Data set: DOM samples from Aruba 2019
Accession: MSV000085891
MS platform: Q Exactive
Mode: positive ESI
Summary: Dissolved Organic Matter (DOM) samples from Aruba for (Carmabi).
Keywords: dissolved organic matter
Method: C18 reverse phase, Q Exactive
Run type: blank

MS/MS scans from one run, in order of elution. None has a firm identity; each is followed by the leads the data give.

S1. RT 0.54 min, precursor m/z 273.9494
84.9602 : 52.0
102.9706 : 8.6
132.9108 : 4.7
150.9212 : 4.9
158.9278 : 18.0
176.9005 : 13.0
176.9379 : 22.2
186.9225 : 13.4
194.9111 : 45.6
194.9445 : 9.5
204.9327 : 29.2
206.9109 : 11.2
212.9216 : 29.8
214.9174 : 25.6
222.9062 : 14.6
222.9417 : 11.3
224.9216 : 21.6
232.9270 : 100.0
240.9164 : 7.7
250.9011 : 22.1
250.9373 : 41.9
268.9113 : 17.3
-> Reads as inorganic or metal-containing ion.

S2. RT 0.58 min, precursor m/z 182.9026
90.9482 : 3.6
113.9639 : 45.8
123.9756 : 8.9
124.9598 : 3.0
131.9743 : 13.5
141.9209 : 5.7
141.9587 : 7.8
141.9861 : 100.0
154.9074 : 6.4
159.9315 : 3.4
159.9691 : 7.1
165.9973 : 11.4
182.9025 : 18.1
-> Reads as inorganic or metal-containing ion.

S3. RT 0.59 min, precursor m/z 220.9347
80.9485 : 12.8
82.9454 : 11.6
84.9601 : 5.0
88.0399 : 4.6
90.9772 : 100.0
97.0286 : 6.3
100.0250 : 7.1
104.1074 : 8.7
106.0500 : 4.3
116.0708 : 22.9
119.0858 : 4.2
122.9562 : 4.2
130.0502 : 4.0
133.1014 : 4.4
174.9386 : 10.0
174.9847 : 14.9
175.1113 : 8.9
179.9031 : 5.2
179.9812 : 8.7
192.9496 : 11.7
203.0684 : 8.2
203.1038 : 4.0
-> Unknown.

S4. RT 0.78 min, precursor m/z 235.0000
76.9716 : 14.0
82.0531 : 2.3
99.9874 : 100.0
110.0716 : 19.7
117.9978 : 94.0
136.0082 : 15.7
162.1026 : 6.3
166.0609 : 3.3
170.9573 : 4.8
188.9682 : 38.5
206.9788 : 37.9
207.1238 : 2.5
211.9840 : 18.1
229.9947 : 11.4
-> Reads as inorganic or metal-containing ion.

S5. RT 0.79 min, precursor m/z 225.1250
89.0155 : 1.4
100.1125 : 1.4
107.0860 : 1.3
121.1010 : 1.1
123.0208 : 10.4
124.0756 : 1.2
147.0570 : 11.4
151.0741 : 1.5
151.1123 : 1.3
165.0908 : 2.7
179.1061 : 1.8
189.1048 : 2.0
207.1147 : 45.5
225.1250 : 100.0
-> Ion formula probably C9H22O4P+.
Structure candidates for C9H21O4P [M+H]+, most likely first: 3-[bis(3-hydroxypropyl)phosphoryl]propan-1-ol, O=P(CCCO)(CCCO)CCCO 42% | something else 58%
Peak formulas, by exact mass: 225.1250 = C9H22O4P+ (precursor) | 207.1147 = C9H20O3P+ loss of H2O | 123.0208 = C3H8O3P+

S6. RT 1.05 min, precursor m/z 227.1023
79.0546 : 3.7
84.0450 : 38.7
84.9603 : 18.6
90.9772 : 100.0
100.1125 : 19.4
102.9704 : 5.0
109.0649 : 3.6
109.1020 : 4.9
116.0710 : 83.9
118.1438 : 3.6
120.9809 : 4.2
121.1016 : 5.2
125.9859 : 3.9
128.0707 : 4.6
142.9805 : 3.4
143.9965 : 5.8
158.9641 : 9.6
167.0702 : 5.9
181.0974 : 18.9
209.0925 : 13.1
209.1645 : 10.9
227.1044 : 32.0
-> C10H15N2O4+; most likely C10H14N2O4 as [M+H]+. No structure assigned. Class: Carboxylic acids and derivatives.
Peak formulas, by exact mass: 227.1044 = C10H15N2O4+ (precursor) | 209.0925 = C10H13N2O3+ loss of H2O | 181.0974 = C9H13N2O2+ loss of CH2O2 | 167.0702 = C9H11O3+ loss of CH4N2O | 128.0707 = C6H10NO2+ loss of C4H5NO2 | 121.1016 = C9H13+ | 116.0710 = C5H10NO2+ | 109.1020 = C8H13+ | 84.0450 = C4H6NO+

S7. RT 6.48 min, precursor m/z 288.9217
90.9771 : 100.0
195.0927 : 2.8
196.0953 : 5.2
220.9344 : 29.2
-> Reads as inorganic or metal-containing ion.

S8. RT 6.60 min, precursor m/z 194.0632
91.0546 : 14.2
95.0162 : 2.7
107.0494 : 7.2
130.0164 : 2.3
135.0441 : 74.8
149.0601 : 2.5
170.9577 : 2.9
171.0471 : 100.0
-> Fragments with one fitting formula: 107.0494 C7H7O+, 91.0546 C7H7+.

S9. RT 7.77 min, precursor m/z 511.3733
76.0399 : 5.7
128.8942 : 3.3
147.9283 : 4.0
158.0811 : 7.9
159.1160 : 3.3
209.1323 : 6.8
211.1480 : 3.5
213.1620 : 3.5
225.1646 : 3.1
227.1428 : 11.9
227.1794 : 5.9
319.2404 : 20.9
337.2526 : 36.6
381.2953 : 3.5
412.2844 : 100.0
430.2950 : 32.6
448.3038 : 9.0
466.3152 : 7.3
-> C28H51N2O6+; most likely C28H47NO6 as [M+NH4]+. No structure assigned. Class: Steroids and steroid derivatives.
Structure candidates for C28H47NO6 [M+NH4]+, most likely first: CCOC(=O)CNC(=O)CCC(C)C1CCC2C3C(O)CC4CC(O)CCC4(C)C3CC(O)C12C 30% | something else 70%
Peak formulas, by exact mass: 430.2950 = C26H40NO4+ loss of C2H11NO2 | 412.2844 = C26H38NO3+ loss of C2H13NO3 | 227.1794 = C17H23+ | 227.1428 = C16H19O+ | 209.1323 = C16H17+ | 158.0811 = C7H12NO3+ | 76.0399 = C2H6NO2+

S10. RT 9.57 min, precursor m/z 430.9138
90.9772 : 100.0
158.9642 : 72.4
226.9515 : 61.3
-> Reads as salt cluster ion (C6H6O12Na7+).

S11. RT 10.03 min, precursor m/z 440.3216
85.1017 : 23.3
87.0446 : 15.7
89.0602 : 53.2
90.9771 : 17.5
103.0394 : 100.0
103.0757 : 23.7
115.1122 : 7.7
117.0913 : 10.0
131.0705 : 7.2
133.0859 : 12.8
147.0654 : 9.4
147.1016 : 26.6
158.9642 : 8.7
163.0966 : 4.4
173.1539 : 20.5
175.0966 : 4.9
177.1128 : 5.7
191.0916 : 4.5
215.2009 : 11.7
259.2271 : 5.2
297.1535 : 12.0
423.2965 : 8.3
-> [M+NH4]+ of C21H42O8; a weak lead is CCCCCCCCCOCCOCCOCCOCCOCCOCC(=O)O or something close to it. Class: Carboxylic acids and derivatives.
Structure candidates for C21H42O8 [M+NH4]+, most likely first: CCCCCCCCCOCCOCCOCCOCCOCCOCC(=O)O 43% | something else 57%
Peak formulas, by exact mass: 423.2965 = C21H43O8+ loss of NH3 | 259.2271 = C15H31O3+ | 215.2009 = C13H27O2+ | 191.0916 = C8H15O5+ | 177.1128 = C8H17O4+ | 175.0966 = C8H15O4+ | 173.1539 = C10H21O2+ | 163.0966 = C7H15O4+ | 147.1016 = C7H15O3+ | 147.0654 = C6H11O4+ | 133.0859 = C6H13O3+ | 131.0705 = C6H11O3+ | 117.0913 = C6H13O2+ | 115.1122 = C7H15O+ | 103.0757 = C5H11O2+ | 103.0394 = C4H7O3+ | 89.0602 = C4H9O2+ | 87.0446 = C4H7O2+ | 85.1017 = C6H13+

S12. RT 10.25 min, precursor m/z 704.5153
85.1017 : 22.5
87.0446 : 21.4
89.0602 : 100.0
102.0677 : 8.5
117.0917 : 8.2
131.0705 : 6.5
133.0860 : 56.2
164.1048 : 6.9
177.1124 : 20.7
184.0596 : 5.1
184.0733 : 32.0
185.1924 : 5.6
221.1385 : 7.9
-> Fragments with one fitting formula: 133.0860 C6H13O3+, 131.0705 C6H11O3+, 117.0917 C6H13O2+, 89.0602 C4H9O2+, 87.0446 C4H7O2+, 85.1017 C6H13+. Commonly read as 133.0860 (polyethylene glycol unit), 89.0602 (polyethylene glycol unit), though other structures fit.

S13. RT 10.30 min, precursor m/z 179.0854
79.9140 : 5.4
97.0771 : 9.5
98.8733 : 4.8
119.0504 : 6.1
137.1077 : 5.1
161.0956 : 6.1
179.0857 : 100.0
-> The ion is C14H11+. Possibly formed in the source.

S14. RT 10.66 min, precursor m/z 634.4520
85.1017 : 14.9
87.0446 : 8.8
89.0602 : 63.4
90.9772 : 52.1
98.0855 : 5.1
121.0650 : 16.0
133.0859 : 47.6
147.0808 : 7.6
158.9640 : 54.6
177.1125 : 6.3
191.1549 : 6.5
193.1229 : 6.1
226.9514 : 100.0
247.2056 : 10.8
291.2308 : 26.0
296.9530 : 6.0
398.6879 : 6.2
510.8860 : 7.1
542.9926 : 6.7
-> The ion is C33H64NO10+. Much of the strong signal is not assigned to this ion.

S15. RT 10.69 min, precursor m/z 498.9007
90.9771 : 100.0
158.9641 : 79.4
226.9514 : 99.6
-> Reads as salt cluster ion (C7H3O10F6Na6+).

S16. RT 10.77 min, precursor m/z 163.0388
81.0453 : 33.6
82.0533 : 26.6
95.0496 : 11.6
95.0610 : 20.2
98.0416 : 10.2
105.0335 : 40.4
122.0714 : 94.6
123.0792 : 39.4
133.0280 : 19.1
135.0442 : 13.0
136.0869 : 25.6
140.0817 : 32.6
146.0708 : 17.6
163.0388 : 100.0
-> The ion is C9H7O3+.

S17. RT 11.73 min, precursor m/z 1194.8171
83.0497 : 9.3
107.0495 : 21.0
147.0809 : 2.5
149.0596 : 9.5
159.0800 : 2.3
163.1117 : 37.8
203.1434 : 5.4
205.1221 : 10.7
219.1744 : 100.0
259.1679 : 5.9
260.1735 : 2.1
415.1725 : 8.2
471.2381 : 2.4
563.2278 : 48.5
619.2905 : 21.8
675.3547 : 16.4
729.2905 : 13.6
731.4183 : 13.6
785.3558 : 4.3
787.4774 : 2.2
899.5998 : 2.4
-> [M+NH4]+ of C73H108O12, probably Antioxidant 1010, CC(C)(C)c1cc(CCC(=O)OCC(COC(=O)CCc2cc(C(C)(C)C)c(O)c(C(C)(C)C)c2)(COC(=O)CCc2cc(C(C)(C)C)c(O)c(C(C)(C)C)c2)COC(=O)CCc2cc(C(C)(C)C)c(O)c(C(C)(C)C)c2)cc(C(C)(C)C)c1O.
Structure candidates for C73H108O12 [M+NH4]+, most likely first: Antioxidant 1010, CC(C)(C)c1cc(CCC(=O)OCC(COC(=O)CCc2cc(C(C)(C)C)c(O)c(C(C)(C)C)c2)(COC(=O)CCc2cc(C(C)(C)C)c(O)c(C(C)(C)C)c2)COC(=O)CCc2cc(C(C)(C)C)c(O)c(C(C)(C)C)c2)cc(C(C)(C)C)c1O 85% | something else 15%
Peak formulas, by exact mass: 785.3558 = C45H53O12+ | 731.4183 = C44H59O9+ | 729.2905 = C41H45O12+ | 675.3547 = C40H51O9+ | 219.1744 = C15H23O+ (piece *Cc1cc(C(C)(C)C)c(O)c(C(C)(C)C)c1) | 205.1221 = C13H17O2+ | 203.1434 = C14H19O+ | 163.1117 = C11H15O+ | 149.0596 = C9H9O2+ | 107.0495 = C7H7O+ hydroxybenzyl | 83.0497 = C5H7O+

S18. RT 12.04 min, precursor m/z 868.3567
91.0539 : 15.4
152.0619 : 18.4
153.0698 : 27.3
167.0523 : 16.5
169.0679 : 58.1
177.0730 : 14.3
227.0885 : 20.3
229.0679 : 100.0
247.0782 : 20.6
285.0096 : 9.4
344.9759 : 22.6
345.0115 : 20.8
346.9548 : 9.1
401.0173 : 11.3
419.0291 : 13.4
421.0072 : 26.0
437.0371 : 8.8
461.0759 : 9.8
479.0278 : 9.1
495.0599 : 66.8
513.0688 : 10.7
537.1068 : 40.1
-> Fragments with one fitting formula: 91.0539 C7H7+. Commonly read as 91.0539 (benzyl or tropylium), though other structures fit.

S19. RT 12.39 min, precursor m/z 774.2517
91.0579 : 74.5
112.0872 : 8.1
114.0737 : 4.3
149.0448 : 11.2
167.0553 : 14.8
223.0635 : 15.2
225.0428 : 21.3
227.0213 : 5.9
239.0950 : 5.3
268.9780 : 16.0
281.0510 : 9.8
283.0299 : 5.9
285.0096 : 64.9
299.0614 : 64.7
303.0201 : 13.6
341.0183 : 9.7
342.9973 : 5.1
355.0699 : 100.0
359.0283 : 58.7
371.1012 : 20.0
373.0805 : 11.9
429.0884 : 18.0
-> Reads as siloxane background ion.

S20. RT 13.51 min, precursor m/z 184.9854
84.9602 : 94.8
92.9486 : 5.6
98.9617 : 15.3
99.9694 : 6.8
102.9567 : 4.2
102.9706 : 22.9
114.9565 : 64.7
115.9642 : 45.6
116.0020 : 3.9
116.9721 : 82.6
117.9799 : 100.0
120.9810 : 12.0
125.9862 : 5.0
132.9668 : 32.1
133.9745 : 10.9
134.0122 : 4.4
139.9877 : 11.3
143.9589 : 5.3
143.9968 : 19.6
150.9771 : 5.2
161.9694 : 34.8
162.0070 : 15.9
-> Reads as inorganic or metal-containing ion.
